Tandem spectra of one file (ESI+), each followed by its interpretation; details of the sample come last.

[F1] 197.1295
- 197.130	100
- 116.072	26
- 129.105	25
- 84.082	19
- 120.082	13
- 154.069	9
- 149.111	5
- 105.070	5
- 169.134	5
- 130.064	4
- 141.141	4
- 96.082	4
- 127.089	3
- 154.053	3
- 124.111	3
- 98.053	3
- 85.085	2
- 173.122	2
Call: C10H17N2O2+; most likely C10H16N2O2 as [M+H]+. No structure assigned. This scan alone may not settle the call. (p = 0.82). Elutes at 103 s.
Assigned peaks: m/z 84.082 C5H10N+; m/z 96.082 C6H10N+; m/z 105.070 C8H9+; m/z 116.072 C5H10NO2+; m/z 120.082 C8H10N+; m/z 124.111 C8H14N+; m/z 169.134 C9H17N2O+; m/z 197.130 C10H17N2O2+ (precursor)

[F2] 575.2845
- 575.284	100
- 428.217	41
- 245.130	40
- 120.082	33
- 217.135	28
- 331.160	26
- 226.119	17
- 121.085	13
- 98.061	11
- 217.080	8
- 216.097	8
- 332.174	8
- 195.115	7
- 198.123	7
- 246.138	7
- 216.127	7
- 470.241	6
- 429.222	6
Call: [M+H]+ of C27H38N6O8; probably NC(=O)CCC(NC(=O)C1CCCN1C(=O)C1CCCN1C(=O)C(N)Cc1ccccc1)C(=O)NC(CO)C(=O)O or a near isomer. Class: Polypeptides. (p = 0.74). Elutes at 104 s.
Possible structures for C27H38N6O8 [M+H]+ (probability): NC(=O)CCC(NC(=O)C1CCCN1C(=O)C1CCCN1C(=O)C(N)Cc1ccccc1)C(=O)NC(CO)C(=O)O 0.74; other 0.26
Assigned peaks: m/z 98.061 C5H8NO+; m/z 120.082 C8H10N+; m/z 195.115 C10H15N2O2+; m/z 216.097 C6H12N6O3+•; m/z 217.135 C13H17N2O+; m/z 226.119 C10H16N3O3+; m/z 245.130 C14H17N2O2+; m/z 246.138 C14H18N2O2+•; m/z 331.160 C8H23N6O8+; m/z 470.241 C24H32N5O5+; m/z 575.284 C27H39N6O8+ (precursor)

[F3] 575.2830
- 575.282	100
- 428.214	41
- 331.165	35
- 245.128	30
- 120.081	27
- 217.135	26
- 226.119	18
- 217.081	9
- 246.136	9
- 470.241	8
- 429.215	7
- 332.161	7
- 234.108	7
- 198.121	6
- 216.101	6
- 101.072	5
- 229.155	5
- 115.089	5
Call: [M+H]+ of C27H38N6O8; probably NC(=O)CCC(NC(=O)C1CCCN1C(=O)C1CCCN1C(=O)C(N)Cc1ccccc1)C(=O)NC(CO)C(=O)O or a near isomer. Class: Polypeptides. (p = 0.75). Elutes at 104 s.
Possible structures for C27H38N6O8 [M+H]+ (probability): NC(=O)CCC(NC(=O)C1CCCN1C(=O)C1CCCN1C(=O)C(N)Cc1ccccc1)C(=O)NC(CO)C(=O)O 0.75; other 0.25
Assigned peaks: m/z 101.072 C4H9N2O+; m/z 120.081 C8H10N+; m/z 217.135 C13H17N2O+; m/z 226.119 C10H16N3O3+; m/z 229.155 C11H21N2O3+; m/z 332.161 C17H22N3O4+; m/z 428.214 C18H30N5O7+; m/z 470.241 C24H32N5O5+; m/z 575.282 C27H39N6O8+ (precursor)

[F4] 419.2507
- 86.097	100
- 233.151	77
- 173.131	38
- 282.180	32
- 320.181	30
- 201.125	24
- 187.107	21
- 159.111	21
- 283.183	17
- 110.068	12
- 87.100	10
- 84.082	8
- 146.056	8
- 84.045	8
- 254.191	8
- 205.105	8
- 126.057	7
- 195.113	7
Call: C18H35N4O7+; most likely C18H34N4O7 as [M+H]+. No structure assigned. Class: Polypeptides. This scan alone may not settle the call. (p = 0.92). Elutes at 104 s.
Assigned peaks: m/z 84.045 C4H6NO+; m/z 84.082 C5H10N+; m/z 86.097 C5H12N+; m/z 126.057 C6H8NO2+; m/z 146.056 C4H8N3O3+; m/z 195.113 C10H15N2O2+; m/z 201.125 C9H17N2O3+; m/z 233.151 C10H21N2O4+; m/z 320.181 C13H26N3O6+

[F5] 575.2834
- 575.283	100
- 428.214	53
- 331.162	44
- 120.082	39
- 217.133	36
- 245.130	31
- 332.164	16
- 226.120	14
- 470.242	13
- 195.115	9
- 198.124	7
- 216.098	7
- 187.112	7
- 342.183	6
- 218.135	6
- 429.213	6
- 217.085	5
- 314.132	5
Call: [M+H]+ of C27H38N6O8; probably NC(=O)CCC(NC(=O)C1CCCN1C(=O)C1CCCN1C(=O)C(N)Cc1ccccc1)C(=O)NC(CO)C(=O)O or a near isomer. Class: Polypeptides. (p = 0.75). Elutes at 105 s.
Possible structures for C27H38N6O8 [M+H]+ (probability): NC(=O)CCC(NC(=O)C1CCCN1C(=O)C1CCCN1C(=O)C(N)Cc1ccccc1)C(=O)NC(CO)C(=O)O 0.75; other 0.25
Assigned peaks: m/z 120.082 C8H10N+; m/z 187.112 C13H15O+; m/z 195.115 C10H15N2O2+; m/z 198.124 C9H16N3O2+; m/z 216.098 C8H14N3O4+; m/z 217.085 C9H9N6O+; m/z 217.133 C13H17N2O+; m/z 226.120 C10H16N3O3+; m/z 245.130 C14H17N2O2+; m/z 331.162 C13H23N4O6+; m/z 342.183 C19H24N3O3+; m/z 428.214 C18H30N5O7+; m/z 470.242 C24H32N5O5+

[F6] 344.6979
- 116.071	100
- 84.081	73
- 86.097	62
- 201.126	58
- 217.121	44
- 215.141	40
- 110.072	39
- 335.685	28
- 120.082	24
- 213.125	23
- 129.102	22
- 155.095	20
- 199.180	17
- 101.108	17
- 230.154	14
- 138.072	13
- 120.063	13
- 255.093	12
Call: Small ions: 120.082 C8H10N+, 116.071 C5H10NO2+, 101.108 C5H13N2+, 86.097 C5H12N+, 84.081 C5H10N+. Elutes at 105 s.

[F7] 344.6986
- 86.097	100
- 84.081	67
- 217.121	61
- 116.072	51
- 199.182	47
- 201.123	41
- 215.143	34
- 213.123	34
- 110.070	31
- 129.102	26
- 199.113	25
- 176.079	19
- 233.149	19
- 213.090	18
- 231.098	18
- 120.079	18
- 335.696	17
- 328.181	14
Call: Small ions: 116.072 C5H10NO2+, 86.097 C5H12N+, 84.081 C5H10N+. Elutes at 107 s.

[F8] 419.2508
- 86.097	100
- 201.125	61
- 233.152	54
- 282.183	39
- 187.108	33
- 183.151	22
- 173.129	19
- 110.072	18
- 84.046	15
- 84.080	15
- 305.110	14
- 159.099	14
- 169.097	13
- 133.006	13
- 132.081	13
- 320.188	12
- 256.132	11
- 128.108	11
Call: C18H35N4O7+; most likely C18H34N4O7 as [M+H]+. No structure assigned. Class: Polypeptides. This scan alone may not settle the call. (p = 0.92). Elutes at 107 s.
Assigned peaks: m/z 84.080 C5H10N+; m/z 86.097 C5H12N+; m/z 110.072 C5H8N3+; m/z 128.108 C7H14NO+; m/z 132.081 C9H10N+; m/z 169.097 C8H13N2O2+; m/z 173.129 C8H17N2O2+; m/z 183.151 C10H19N2O+; m/z 187.108 C8H15N2O3+; m/z 201.125 C9H17N2O3+; m/z 233.152 C10H21N2O4+; m/z 282.183 C14H24N3O3+; m/z 305.110 C10H17N4O7+

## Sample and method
Source given for the study: Homo sapiens
Mass spectrometer: maXis
Medium: tryptic soy broth
Extract: SPE, 100% methanol elution
Method: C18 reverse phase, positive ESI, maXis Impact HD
Strain: Coprobacillus sp. D6 (29 1)
Setting: anaerobic
Material: culture supernatant
Study: HMP cultures full set
Tags: bacteria, cultures, gut
